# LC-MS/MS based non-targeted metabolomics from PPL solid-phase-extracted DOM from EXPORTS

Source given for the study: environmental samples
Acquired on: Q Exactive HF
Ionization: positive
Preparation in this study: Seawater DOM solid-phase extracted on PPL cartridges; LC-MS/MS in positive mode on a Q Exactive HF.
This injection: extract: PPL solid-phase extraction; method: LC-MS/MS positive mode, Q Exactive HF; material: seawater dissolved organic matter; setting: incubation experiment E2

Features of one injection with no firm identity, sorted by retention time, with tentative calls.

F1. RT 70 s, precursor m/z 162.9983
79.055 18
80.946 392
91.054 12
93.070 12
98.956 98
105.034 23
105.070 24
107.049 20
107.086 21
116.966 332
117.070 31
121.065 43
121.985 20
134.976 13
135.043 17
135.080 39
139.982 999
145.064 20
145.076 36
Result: Likely inorganic or metal-containing ion.

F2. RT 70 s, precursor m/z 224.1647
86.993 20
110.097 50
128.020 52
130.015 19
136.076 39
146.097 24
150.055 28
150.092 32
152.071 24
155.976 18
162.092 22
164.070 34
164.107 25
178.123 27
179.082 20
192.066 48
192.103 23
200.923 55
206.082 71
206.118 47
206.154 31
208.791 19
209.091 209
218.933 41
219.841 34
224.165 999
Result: Best ion formula, uncertain: C13H22NO2+. A better scan would help confirm this.

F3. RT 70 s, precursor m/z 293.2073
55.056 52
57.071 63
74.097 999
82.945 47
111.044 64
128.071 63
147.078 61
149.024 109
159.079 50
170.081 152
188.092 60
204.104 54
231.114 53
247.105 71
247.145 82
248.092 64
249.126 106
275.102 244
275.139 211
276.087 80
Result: Best ion formula, uncertain: C13H29N2O5+. This ion alone may not settle the call.
Peak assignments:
57.071 = C4H9+
74.097 = C4H12N+
111.044 = C6H7O2+
128.071 = C6H10NO2+

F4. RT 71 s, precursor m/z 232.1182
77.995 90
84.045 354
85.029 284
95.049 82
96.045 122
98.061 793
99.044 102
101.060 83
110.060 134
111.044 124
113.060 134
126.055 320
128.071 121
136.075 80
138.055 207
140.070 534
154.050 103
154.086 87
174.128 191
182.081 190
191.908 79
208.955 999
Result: Best ion formula, uncertain: C10H18NO5+.
Peak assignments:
84.045 = C4H6NO+
85.029 = C4H5O2+
95.049 = C6H7O+
96.045 = C5H6NO+
98.061 = C5H8NO+
99.044 = C5H7O2+
101.060 = C5H9O2+
110.060 = C6H8NO+
111.044 = C6H7O2+
113.060 = C6H9O2+
126.055 = C6H8NO2+
128.071 = C6H10NO2+
136.075 = C8H10NO+ loss of C2H8O4
138.055 = C7H8NO2+ loss of C3H10O3
140.070 = C7H10NO2+ loss of C3H8O3
154.050 = C7H8NO3+ loss of C3H10O2
154.086 = C8H12NO2+ loss of C2H6O3

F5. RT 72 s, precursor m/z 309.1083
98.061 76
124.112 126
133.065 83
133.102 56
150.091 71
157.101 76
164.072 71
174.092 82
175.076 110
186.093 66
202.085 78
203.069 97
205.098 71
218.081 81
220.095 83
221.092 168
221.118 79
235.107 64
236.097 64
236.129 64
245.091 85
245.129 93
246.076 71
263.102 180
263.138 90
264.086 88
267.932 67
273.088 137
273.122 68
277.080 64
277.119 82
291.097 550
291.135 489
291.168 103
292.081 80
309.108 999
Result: Likely formula C14H16N2O6 ([M+H]+, ion C14H17N2O6+).

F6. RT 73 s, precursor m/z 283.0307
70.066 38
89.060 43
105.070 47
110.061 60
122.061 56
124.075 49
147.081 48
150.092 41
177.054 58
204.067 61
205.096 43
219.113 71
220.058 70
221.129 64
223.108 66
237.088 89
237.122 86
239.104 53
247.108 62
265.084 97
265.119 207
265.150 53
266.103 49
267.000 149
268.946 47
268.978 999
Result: No formula scored well. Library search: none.

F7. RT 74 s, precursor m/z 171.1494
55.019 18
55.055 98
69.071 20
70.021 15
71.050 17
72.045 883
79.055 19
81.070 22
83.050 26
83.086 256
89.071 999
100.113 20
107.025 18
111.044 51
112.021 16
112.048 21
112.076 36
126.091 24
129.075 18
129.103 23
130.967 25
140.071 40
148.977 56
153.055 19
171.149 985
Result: Likely formula C9H18N2O ([M+H]+, ion C9H19N2O+).
Possible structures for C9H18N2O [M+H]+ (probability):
3-Cyclohexyl-1,1-dimethylurea, CN(C)C(=O)NC1CCCCC1 (0.14)
none of these (0.86)
Peak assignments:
55.055 = C4H7+
72.045 = C3H6NO+ loss of C6H13N
83.086 = C6H11+ loss of C3H8N2O
89.071 = C3H9N2O+ loss of C6H10
171.149 = precursor

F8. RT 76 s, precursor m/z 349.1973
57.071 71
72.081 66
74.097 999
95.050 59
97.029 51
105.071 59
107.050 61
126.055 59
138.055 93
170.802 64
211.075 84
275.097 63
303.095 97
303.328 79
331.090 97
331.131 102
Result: Fragments with one fitting formula: 126.055 C6H8NO2+, 107.050 C7H7O+, 97.029 C5H5O2+, 95.050 C6H7O+, 74.097 C4H12N+, 72.081 C4H10N+. Tentative formulas, best first: C15H29N2O7+ 0.22. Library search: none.

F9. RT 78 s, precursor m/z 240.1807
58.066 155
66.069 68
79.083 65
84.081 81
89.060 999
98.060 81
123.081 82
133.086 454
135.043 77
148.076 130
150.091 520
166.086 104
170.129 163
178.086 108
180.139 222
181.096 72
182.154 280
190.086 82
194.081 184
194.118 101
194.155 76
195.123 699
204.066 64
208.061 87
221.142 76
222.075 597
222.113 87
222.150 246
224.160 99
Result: Best ion formula, uncertain: C10H26NO5+.

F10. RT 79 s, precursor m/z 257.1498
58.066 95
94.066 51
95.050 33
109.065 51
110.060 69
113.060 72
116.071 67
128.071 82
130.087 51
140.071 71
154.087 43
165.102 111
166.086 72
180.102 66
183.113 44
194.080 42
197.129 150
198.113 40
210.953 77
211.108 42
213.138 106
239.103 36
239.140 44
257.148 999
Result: Precursor loses H2O to 239.140, C2H6O to 211.108, C2H4O2 to 197.129, C3H9NO2 to 166.086. Fragments with one fitting formula: 165.102 C9H13N2O+, 154.087 C8H12NO2+, 140.071 C7H10NO2+, 130.087 C6H12NO2+, 128.071 C6H10NO2+, 116.071 C5H10NO2+, 113.060 C6H9O2+, 110.060 C6H8NO+, 109.065 C7H9O+, 95.050 C6H7O+. No formula scored well. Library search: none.

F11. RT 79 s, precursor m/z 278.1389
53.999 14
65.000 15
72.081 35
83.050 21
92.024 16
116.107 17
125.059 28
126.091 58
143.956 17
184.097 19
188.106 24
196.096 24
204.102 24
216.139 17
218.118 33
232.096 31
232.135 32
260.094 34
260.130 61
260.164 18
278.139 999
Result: Likely formula C15H19NO4 ([M+H]+, ion C15H20NO4+).
Peak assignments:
72.081 = C4H10N+
83.050 = C5H7O+
116.107 = C6H14NO+
125.059 = C7H9O2+
126.091 = C7H12NO+
184.097 = C9H14NO3+ loss of C6H6O
216.139 = C14H18NO+ loss of CH2O3
218.118 = C13H16NO2+ loss of C2H4O2
232.135 = C14H18NO2+ loss of CH2O2
260.130 = C15H18NO3+ loss of H2O
278.139 = precursor

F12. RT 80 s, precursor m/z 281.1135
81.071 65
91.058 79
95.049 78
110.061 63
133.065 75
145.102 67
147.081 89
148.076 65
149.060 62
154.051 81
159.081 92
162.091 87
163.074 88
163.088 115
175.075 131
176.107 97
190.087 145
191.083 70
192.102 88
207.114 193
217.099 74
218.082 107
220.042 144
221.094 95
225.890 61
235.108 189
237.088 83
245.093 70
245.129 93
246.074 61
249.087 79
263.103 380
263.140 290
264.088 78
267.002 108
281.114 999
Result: Likely formula C13H16N2O5 ([M+H]+, ion C13H17N2O5+).
Peak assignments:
81.071 = C6H9+
95.049 = C6H7O+
110.061 = C6H8NO+
133.065 = C9H9O+
145.102 = C11H13+
147.081 = C10H11O+
148.076 = C9H10NO+
149.060 = C9H9O2+
154.051 = C7H8NO3+
159.081 = C11H11O+
162.091 = C10H12NO+
163.088 = C9H11N2O+
175.075 = C11H11O2+
176.107 = C11H14NO+
190.087 = C11H12NO2+ loss of C2H5NO3
191.083 = C10H11N2O2+ loss of C3H6O3
192.102 = C11H14NO2+ loss of C2H3NO3
207.114 = C11H15N2O2+ loss of C2H2O3
218.082 = C12H12NO3+ loss of CH5NO2
235.108 = C12H15N2O3+ loss of CH2O2
237.088 = C11H13N2O4+ loss of C2H4O
245.093 = C13H13N2O3+ loss of 2 H2O
249.087 = C12H13N2O4+ loss of CH4O
263.103 = C13H15N2O4+ loss of H2O
264.088 = C13H14NO5+ loss of NH3
281.114 = precursor

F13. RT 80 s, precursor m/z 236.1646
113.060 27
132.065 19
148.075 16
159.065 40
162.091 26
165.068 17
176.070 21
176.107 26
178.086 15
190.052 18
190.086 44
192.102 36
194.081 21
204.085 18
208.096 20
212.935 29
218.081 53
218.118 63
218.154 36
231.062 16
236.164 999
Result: Best ion formula, uncertain: C14H22NO2+.

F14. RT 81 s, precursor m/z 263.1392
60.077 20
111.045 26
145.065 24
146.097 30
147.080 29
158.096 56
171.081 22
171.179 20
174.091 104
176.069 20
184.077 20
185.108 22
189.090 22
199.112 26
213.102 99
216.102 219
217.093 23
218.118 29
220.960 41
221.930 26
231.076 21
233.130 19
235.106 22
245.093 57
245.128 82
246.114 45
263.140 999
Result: Likely formula C14H18N2O3 ([M+H]+, ion C14H19N2O3+).
Peak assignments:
111.045 = C6H7O2+
145.065 = C10H9O+
146.097 = C10H12N+
147.080 = C10H11O+
158.096 = C11H12N+
171.081 = C12H11O+ loss of C2H8N2O2
185.108 = C12H13N2+ loss of C2H6O3
213.102 = C13H13N2O+ loss of CH6O2
216.102 = C13H14NO2+ loss of CH5NO
218.118 = C13H16NO2+ loss of CH3NO
233.130 = C13H17N2O2+ loss of CH2O
246.114 = C14H16NO3+ loss of NH3
263.140 = precursor

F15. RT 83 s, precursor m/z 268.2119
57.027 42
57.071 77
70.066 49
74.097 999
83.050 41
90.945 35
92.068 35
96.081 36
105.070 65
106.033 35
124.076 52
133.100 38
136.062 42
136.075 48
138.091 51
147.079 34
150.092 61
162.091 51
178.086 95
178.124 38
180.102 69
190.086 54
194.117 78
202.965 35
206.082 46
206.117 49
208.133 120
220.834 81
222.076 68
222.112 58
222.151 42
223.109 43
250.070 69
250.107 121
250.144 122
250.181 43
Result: Best ion formula, uncertain: C12H30NO5+. This spectrum alone may not be enough to confirm it.
Peak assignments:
57.071 = C4H9+
83.050 = C5H7O+
105.070 = C8H9+

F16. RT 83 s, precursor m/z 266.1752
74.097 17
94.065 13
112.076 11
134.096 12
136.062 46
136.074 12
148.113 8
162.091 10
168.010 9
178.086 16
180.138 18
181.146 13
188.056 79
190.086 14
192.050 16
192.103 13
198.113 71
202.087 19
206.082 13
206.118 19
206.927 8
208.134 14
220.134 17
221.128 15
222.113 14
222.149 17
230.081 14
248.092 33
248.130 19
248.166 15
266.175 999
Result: Likely formula C15H23NO3 ([M+H]+, ion C15H24NO3+). A better scan would help confirm this.
Possible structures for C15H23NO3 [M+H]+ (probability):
Etilefrine pivalate, CCNCC(O)c1cccc(OC(=O)C(C)(C)C)c1 (0.19)
none of these (0.81)
Peak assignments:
74.097 = C4H12N+
94.065 = C6H8N+
112.076 = C6H10NO+
134.096 = C9H12N+
148.113 = C10H14N+
162.091 = C10H12NO+
178.086 = C10H12NO2+ loss of C5H12O
180.138 = C11H18NO+ loss of C4H6O2
192.103 = C11H14NO2+ loss of C4H10O
198.113 = C10H16NO3+ loss of C5H8
206.118 = C12H16NO2+ loss of C3H8O
208.134 = C12H18NO2+ loss of C3H6O
220.134 = C13H18NO2+ loss of C2H6O
222.113 = C12H16NO3+ loss of C3H8
222.149 = C13H20NO2+ loss of C2H4O
248.166 = C15H22NO2+ loss of H2O
266.175 = precursor
